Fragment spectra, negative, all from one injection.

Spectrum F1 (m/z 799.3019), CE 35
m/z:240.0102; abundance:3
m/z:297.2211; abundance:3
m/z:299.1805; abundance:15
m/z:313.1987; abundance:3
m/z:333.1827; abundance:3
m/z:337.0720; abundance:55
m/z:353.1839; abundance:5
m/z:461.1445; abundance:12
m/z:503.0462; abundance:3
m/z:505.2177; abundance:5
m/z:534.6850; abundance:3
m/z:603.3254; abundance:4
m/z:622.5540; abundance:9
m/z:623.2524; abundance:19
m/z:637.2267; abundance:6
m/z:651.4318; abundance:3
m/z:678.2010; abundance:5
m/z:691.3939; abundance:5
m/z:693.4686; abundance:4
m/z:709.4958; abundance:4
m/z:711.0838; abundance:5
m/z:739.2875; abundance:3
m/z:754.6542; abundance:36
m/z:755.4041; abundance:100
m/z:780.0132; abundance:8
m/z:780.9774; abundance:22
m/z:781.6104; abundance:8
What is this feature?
Tentative composition C37H51O19-. Some main peaks are unassigned, so the spectrum may be mixed. It comes off at 2512 s.

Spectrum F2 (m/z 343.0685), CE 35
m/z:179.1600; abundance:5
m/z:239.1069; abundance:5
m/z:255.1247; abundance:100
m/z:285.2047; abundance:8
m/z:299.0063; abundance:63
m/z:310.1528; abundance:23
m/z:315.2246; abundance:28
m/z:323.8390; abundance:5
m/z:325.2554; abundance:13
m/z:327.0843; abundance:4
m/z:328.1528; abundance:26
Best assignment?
Ranked ion formulas (unconfirmed): C16H15N4OS2- 0.10. It comes off at 2671 s.

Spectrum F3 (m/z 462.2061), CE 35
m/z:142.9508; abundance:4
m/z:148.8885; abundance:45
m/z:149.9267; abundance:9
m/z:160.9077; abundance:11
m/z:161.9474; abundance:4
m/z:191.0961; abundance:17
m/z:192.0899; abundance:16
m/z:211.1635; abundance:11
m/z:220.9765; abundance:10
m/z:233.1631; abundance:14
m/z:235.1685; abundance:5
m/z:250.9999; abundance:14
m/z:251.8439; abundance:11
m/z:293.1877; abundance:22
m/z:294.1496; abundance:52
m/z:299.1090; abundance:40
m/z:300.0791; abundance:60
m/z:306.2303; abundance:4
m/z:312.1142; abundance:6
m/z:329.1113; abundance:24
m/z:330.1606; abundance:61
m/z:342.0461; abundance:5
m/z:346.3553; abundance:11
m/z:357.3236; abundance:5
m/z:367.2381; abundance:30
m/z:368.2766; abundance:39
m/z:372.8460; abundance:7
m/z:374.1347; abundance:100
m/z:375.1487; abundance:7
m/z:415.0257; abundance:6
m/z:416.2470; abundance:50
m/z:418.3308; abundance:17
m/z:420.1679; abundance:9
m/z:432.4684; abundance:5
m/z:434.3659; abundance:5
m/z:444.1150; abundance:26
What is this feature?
Ranked ion formulas (unconfirmed): C23H32N3O5S- 0.33. The spectrum may be mixed. It comes off at 2502 s.

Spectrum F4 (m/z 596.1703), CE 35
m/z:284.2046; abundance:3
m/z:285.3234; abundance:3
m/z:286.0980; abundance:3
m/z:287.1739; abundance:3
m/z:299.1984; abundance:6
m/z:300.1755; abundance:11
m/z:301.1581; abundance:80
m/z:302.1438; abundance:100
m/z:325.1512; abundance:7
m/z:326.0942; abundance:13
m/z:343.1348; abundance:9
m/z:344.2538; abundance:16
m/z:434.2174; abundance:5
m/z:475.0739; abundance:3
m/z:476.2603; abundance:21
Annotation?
Ranked ion formulas (unconfirmed): C29H30N3O9S- 0.12. It comes off at 2838 s.

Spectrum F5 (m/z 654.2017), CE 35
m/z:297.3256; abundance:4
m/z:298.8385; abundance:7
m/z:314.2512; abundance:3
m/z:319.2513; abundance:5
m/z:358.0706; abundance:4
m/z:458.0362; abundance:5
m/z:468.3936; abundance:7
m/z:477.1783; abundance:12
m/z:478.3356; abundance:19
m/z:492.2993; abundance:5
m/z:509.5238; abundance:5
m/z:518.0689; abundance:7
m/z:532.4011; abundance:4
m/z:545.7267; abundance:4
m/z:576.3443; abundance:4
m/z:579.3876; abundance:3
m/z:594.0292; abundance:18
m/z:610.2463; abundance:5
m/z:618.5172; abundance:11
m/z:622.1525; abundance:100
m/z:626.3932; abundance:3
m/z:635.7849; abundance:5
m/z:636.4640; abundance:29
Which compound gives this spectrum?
Ranked ion formulas (unconfirmed): C29H36NO16- 0.12. It comes off at 2560 s.

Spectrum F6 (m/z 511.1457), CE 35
m/z:163.0200; abundance:9
m/z:347.1855; abundance:3
m/z:367.1040; abundance:100; annotation:C17H19O9-
m/z:409.1491; abundance:16; annotation:C20H25O9-
m/z:449.2449; abundance:10
m/z:451.2416; abundance:14
m/z:467.1525; abundance:4
m/z:469.2051; abundance:4
What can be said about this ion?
Tentative composition C23H27O13-. It comes off at 2997 s.

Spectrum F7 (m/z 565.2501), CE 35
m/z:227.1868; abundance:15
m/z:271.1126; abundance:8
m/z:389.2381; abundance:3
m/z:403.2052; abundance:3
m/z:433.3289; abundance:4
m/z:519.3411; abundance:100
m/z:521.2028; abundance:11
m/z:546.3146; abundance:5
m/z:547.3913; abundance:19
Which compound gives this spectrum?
Tentative composition C25H41O14-. This ion alone may not settle the call. Some main peaks are unassigned, so the spectrum may be mixed. It comes off at 2475 s.

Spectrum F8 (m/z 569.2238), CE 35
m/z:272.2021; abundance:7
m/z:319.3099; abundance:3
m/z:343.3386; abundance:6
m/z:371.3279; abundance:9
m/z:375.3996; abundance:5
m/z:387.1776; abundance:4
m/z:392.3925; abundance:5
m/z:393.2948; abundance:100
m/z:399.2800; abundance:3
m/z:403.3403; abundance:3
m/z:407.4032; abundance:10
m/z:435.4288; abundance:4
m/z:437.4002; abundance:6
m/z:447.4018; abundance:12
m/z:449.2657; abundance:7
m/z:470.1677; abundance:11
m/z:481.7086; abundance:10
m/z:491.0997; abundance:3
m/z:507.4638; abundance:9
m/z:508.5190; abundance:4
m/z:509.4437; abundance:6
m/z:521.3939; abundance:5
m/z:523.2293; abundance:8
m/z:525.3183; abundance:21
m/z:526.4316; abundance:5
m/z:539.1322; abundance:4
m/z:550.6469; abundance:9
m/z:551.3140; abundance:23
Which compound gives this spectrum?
Tentative composition C27H37O13-. This ion alone may not settle the call. Some main peaks are unassigned, so the spectrum may be mixed. It comes off at 2521 s.

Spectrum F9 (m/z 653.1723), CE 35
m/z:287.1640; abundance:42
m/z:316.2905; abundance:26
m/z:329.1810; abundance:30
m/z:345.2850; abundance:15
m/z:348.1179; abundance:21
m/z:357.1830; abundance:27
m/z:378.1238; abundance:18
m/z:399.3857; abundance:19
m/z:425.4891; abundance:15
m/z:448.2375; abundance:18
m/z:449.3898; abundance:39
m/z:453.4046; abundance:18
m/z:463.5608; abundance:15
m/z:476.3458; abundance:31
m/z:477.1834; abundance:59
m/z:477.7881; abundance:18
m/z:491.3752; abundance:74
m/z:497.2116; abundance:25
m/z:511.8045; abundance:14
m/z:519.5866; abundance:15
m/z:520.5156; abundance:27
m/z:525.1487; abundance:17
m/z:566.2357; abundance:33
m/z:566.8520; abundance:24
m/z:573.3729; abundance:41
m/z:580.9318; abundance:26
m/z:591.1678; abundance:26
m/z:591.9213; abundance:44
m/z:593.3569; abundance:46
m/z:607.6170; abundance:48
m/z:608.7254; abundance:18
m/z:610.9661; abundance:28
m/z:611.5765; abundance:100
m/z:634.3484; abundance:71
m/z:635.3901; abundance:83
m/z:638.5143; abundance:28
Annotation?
Tentative composition C29H33O17-. Some main peaks are unassigned, so the spectrum may be mixed. It comes off at 3020 s.

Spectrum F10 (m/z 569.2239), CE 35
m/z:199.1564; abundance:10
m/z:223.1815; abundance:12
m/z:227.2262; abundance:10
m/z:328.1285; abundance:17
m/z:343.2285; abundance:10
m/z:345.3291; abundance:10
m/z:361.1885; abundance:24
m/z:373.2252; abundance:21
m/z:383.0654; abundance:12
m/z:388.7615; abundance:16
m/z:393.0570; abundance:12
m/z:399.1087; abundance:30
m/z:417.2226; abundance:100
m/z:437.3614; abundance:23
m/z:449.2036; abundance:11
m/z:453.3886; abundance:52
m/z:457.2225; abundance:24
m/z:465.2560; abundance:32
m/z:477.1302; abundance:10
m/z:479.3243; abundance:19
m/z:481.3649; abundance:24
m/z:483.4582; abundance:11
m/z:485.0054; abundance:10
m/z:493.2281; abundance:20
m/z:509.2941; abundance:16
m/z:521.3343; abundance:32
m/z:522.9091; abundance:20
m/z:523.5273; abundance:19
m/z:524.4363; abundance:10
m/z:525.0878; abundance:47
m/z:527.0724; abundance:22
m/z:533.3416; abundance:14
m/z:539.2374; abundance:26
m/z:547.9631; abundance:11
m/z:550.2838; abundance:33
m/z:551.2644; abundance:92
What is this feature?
Tentative composition C27H37O13-. Some main peaks are unassigned, so the spectrum may be mixed. It comes off at 2644 s.

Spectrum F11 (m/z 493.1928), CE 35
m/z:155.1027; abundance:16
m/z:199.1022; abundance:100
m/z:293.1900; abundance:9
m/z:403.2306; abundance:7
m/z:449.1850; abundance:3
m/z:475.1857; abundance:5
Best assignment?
Tentative composition C21H33O13-. Some main peaks are unassigned, so the spectrum may be mixed. It comes off at 2541 s.

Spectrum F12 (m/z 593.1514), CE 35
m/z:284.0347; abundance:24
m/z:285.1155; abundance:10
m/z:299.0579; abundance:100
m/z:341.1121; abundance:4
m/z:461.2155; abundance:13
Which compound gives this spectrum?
Tentative composition C27H29O15-. This scan alone may not settle the call. It comes off at 2789 s.

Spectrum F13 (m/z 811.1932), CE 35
m/z:767.2027; abundance:100; annotation:C34H39O20-
What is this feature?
Tentative composition C35H39O22-. It comes off at 2815 s.

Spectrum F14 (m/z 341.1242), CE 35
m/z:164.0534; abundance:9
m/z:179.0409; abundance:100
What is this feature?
Tentative composition C16H21O8-. This scan alone may not settle the call. Some main peaks are unassigned, so the spectrum may be mixed. It comes off at 2781 s.

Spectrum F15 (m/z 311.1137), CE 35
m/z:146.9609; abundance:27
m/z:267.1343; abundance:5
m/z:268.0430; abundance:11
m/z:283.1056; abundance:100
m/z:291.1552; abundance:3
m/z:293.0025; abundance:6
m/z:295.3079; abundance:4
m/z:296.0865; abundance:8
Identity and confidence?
Ranked ion formulas (unconfirmed): C14H14F3N4O- 0.12. It comes off at 2652 s.

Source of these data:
Listed for the study as a whole: Petroselinum crispum, blank sample
Acquired on: LTQ-FT (Thermo Fisher Scientific)
Run details: treatment: greenhouse grown; organism: Petroselinum crispum; cultivar: Paramount; tissue: shoot
Data set: LC-MS analysis of parsley
Repository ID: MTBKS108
